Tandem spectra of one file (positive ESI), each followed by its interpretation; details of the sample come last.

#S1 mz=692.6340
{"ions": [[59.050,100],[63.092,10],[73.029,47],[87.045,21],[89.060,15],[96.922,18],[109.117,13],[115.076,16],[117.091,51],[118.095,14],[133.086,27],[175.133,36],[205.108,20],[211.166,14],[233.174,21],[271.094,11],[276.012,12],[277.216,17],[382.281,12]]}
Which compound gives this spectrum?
Best ion formula, uncertain: C47H82NO2+. Retention 534 s. CE 20.

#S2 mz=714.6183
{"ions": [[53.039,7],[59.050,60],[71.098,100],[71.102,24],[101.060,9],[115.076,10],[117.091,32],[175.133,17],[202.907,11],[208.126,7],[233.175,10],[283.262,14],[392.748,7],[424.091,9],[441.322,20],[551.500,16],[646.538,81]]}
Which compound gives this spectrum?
Best ion formula, uncertain: C47H81NNaO2+. Another ion of the same compound would help confirm this. Much of the strong signal is not assigned to this ion. Retention 535 s. CE 20.

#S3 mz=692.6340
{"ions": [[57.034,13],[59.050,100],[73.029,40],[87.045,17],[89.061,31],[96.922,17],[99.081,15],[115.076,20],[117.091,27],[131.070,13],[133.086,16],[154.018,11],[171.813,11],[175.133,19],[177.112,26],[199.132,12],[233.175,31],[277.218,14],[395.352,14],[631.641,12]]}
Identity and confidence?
Best ion formula, uncertain: C47H82NO2+. Retention 536 s. CE 20.
Candidates for C47H78O2 [M+NH4]+, with the chance of each: CCCCCC=CCC=CCC=CCCCCC(=O)OC1CCC2(C)C(=CCC3C2CCC2(C)C(C(C)CCC(CC)C(C)C)CCC32)C1, p=0.06; CCCCCC=CCC=CCC=CCC=CCCCC(=O)OC1CCC2(C)C(CCC3C2CCC2(C)C(C(C)CCCC(C)C)CCC32)C1, p=0.05; something else, p=0.89

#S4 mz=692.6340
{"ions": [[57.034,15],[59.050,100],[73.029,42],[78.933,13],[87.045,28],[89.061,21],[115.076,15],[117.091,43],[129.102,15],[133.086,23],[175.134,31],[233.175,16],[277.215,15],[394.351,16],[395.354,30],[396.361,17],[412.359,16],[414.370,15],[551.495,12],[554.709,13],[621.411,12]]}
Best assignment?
Assigned ions: 117.091 C6H13O2+, 87.045 C4H7O2+, 73.029 C3H5O2+, 59.050 C3H7O+. Best ion formula, uncertain: C47H82NO2+. Retention 538 s. CE 20.

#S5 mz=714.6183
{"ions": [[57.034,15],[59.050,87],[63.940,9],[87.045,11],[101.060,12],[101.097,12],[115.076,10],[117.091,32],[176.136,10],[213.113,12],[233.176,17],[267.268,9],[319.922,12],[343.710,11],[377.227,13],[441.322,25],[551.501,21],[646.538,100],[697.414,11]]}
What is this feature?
Best ion formula, uncertain: C47H81NNaO2+. Another ion of the same compound would help confirm this. Retention 539 s. CE 20.

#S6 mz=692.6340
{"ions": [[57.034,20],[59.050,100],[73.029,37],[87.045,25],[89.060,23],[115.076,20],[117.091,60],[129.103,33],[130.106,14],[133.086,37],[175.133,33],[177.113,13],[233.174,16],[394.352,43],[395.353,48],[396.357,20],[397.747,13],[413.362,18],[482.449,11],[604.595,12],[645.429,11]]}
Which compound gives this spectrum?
Peaks explained: 117.091 C6H13O2+, 59.050 C3H7O+. Best ion formula, uncertain: C47H82NO2+. Retention 540 s. CE 20.

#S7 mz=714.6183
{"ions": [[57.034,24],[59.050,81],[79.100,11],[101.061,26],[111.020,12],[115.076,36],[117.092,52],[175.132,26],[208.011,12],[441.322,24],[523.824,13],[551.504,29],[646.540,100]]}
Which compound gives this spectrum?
Best ion formula, uncertain: C47H81NNaO2+. Another ion of the same compound would help confirm this. Retention 541 s. CE 20.

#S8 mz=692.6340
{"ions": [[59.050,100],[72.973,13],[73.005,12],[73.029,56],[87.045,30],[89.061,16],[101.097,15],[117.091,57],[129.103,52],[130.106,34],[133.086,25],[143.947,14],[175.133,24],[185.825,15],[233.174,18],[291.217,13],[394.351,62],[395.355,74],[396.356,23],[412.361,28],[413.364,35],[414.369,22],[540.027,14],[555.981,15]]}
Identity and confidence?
Best ion formula, uncertain: C47H82NO2+. A better scan would help confirm this. Retention 542 s. CE 20.

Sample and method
Species: Homo sapiens
Acquired on: Thermo Q Exactive Plus Orbitrap
Clinical group: obese
Material: adipose tissue
Sample: depot location: Visceral
Dataset: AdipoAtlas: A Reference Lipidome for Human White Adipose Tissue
